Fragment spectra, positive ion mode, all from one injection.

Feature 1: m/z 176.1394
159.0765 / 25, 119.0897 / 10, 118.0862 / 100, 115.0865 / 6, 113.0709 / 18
Tentative formulas, best first: C7H18N3O2+, score 0.51. Top candidate: [M+H]+ of C7H17N3O2. If C7H18N3O2+: main product ions: 118.0862 C5H12NO2+, 115.0865 C5H11N2O+, 113.0709 C5H9N2O+. RT 5.7 min.

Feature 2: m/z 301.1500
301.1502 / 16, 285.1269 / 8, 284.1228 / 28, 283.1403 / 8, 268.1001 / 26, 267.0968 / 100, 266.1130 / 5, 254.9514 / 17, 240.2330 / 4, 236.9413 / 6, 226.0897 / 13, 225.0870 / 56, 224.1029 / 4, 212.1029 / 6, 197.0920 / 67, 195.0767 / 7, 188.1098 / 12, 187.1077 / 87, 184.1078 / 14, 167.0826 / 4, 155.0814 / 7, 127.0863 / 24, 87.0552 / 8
Fragment formulas: 225.0870 C10H13N2O4+, 197.0920 C9H13N2O3+, 187.1077 C8H15N2O3+, 184.1078 C8H14N3O2+, 127.0863 C6H11N2O+, 87.0552 C3H7N2O+. The ion is C12H21N4O5+. RT 5.7 min.

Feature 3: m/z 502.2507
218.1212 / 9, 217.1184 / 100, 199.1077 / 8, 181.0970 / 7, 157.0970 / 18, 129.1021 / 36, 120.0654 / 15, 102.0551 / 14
Peaks explained: 217.1184 C9H17N2O4+, 199.1077 C9H15N2O3+, 157.0970 C7H13N2O2+, 129.1021 C6H13N2O+, 120.0654 C4H10NO3+, 102.0551 C4H8NO2+. Ion C21H36N5O9+, likely [M+H]+ of C21H35N5O9; structure open. Likely class: Polypeptides. RT 5.7 min.

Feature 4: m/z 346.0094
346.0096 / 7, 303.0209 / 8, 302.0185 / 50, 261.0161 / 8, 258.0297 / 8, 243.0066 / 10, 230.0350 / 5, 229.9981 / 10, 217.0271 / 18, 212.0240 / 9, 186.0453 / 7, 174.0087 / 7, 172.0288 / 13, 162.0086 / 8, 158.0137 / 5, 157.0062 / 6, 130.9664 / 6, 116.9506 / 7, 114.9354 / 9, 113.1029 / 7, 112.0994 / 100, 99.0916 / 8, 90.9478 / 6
Losses from the precursor: CO2 to 302.0185. Low-mass fragments fit 99.0916 C5H11N2+. RT 5.8 min.

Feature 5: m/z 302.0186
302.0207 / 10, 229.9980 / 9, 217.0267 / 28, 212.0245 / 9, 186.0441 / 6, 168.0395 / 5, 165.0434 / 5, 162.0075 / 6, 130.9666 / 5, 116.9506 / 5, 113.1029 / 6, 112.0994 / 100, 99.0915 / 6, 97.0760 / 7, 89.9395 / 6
Low-mass fragments fit 99.0915 C5H11N2+, 97.0760 C5H9N2+. RT 5.8 min.

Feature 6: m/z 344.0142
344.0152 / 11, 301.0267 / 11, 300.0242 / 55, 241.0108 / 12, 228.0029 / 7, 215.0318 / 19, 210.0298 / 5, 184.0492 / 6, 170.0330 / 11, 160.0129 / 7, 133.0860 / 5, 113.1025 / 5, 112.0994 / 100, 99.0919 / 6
Losses from the precursor: CO2 to 300.0242. Low-mass fragments fit 99.0919 C5H11N2+. RT 5.8 min.

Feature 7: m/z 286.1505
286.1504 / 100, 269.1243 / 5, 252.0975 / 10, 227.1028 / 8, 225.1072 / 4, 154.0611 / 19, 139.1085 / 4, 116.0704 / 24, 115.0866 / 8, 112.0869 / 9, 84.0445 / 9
Assigned ions: 154.0611 C6H8N3O2+, 116.0704 C5H10NO2+, 112.0869 C5H10N3+, 84.0445 C4H6NO+. Ion C11H20N5O4+, likely [M+H]+ of C11H19N5O4; structure open. Likely class: Carboxylic acids and derivatives. RT 5.8 min.
Chance of each structure for C11H19N5O4 [M+H]+: NC(N)=NCCCC(NC(=O)C1CCC(=O)N1)C(=O)O 0.17; something else 0.83

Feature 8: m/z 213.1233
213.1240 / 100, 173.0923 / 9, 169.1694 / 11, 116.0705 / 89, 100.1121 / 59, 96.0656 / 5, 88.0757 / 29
Main product ions: 173.0923 C7H13N2O3+, 116.0705 C5H10NO2+, 100.1121 C6H14N+, 88.0757 C4H10NO+. Ion C10H17N2O3+, likely [M+H]+ of C10H16N2O3; structure open. Likely class: Carboxylic acids and derivatives. RT 5.9 min.
Chance of each structure for C10H16N2O3 [M+H]+: Pro-Pro, O=C(O)C1CCCN1C(=O)C1CCCN1 0.45; something else 0.55

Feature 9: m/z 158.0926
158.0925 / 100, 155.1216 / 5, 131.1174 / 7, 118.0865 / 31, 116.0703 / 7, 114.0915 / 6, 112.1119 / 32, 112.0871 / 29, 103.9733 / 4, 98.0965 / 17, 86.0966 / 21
Ion C6H12N3O2+, likely [M+H]+ of C6H11N3O2; structure open. Likely class: Carboxylic acids and derivatives. RT 6.2 min.

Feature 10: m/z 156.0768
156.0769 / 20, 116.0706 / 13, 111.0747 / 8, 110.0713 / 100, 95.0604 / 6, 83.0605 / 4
Fragments: 116.0706 C5H10NO2+, 110.0713 C5H8N3+, 95.0604 C5H7N2+, 83.0605 C4H7N2+. Tentatively histidine, NC(Cc1c[nH]cn1)C(=O)O or a related isomer (C6H9N3O2, [M+H]+). Likely class: Carboxylic acids and derivatives. RT 6.3 min.
Chance of each structure for C6H9N3O2 [M+H]+: histidine, NC(Cc1c[nH]cn1)C(=O)O 0.44; something else 0.56

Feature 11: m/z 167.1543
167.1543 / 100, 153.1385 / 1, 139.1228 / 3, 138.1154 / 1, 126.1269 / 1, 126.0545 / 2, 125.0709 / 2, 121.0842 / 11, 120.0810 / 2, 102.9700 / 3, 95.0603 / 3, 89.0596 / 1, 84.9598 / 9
Fragments: 153.1385 C9H17N2+, 139.1228 C8H15N2+, 126.1269 C8H16N+, 95.0603 C5H7N2+. Best ion formula, uncertain: C10H19N2+. RT 6.3 min.

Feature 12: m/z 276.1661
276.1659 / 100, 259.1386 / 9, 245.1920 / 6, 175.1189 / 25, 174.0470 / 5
Tentatively CC(O)C(N)C(=O)NC(CCCN=C(N)N)C(=O)O or a related isomer (C10H21N5O4, [M+H]+). Likely class: Carboxylic acids and derivatives. RT 6.4 min.
Chance of each structure for C10H21N5O4 [M+H]+: CC(O)C(N)C(=O)NC(CCCN=C(N)N)C(=O)O 0.55; something else 0.45

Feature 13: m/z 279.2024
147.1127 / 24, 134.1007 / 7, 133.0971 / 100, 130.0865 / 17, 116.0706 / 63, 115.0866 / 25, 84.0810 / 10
Tentative formulas, best first: C11H27N4O4+, score 0.69. Top candidate: [M+H]+ of C11H26N4O4. If C11H27N4O4+: main product ions: 133.0971 C5H13N2O2+, 116.0706 C5H10NO2+, 115.0866 C5H11N2O+. RT 6.4 min.

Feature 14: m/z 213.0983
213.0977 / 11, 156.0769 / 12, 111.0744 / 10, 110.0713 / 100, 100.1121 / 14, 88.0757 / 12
Main product ions: 156.0769 C6H10N3O2+, 110.0713 C5H8N3+, 88.0757 C4H10NO+. Tentatively Histidylglycine, NC(Cc1c[nH]cn1)C(=O)NCC(=O)O or a related isomer (C8H12N4O3, [M+H]+). Likely class: Carboxylic acids and derivatives. RT 6.4 min.
Chance of each structure for C8H12N4O3 [M+H]+: Histidylglycine, NC(Cc1c[nH]cn1)C(=O)NCC(=O)O 0.63; something else 0.37

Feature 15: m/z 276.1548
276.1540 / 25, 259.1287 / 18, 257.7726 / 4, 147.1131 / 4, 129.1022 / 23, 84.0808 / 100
Fragments: 259.1287 C11H19N2O5+, 147.1131 C6H15N2O2+, 129.1022 C6H13N2O+, 84.0808 C5H10N+. Tentatively lysylglutamic acid, NCCCCC(N)C(=O)NC(CCC(=O)O)C(=O)O or a related isomer (C11H21N3O5, [M+H]+). Likely class: Carboxylic acids and derivatives. RT 6.5 min.
Chance of each structure for C11H21N3O5 [M+H]+: lysylglutamic acid, NCCCCC(N)C(=O)NC(CCC(=O)O)C(=O)O 0.52; gamma-Glutamyllysine, NCCCCC(NC(=O)CCC(N)C(=O)O)C(=O)O 0.03; something else 0.45

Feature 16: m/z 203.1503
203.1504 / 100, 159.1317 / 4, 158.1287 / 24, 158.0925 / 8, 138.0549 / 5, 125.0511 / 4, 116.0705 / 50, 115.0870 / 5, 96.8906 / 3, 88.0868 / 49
Fragments: 158.1287 C7H16N3O+, 158.0925 C6H12N3O2+, 116.0705 C5H10NO2+, 115.0870 C5H11N2O+, 88.0868 C3H10N3+. Tentatively Symmetric dimethylarginine, CN=C(NC)NCCCC(N)C(=O)O (C8H18N4O2, [M+H]+). Likely class: Carboxylic acids and derivatives. RT 6.5 min.
Chance of each structure for C8H18N4O2 [M+H]+: Symmetric dimethylarginine, CN=C(NC)NCCCC(N)C(=O)O 0.51; N,N-dimethylarginine, [H]N=C(NCCCC(N)C(=O)O)N(C)C 0.12; something else 0.37

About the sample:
Source: Homo sapiens
Acquired on: Q Exactive
Run details: treatment: tobramycin; material: sputum; method: HILIC positive DDA Q Exactive; extract: methanol, then water/methanol 4:1; clinical group: cystic fibrosis
Project: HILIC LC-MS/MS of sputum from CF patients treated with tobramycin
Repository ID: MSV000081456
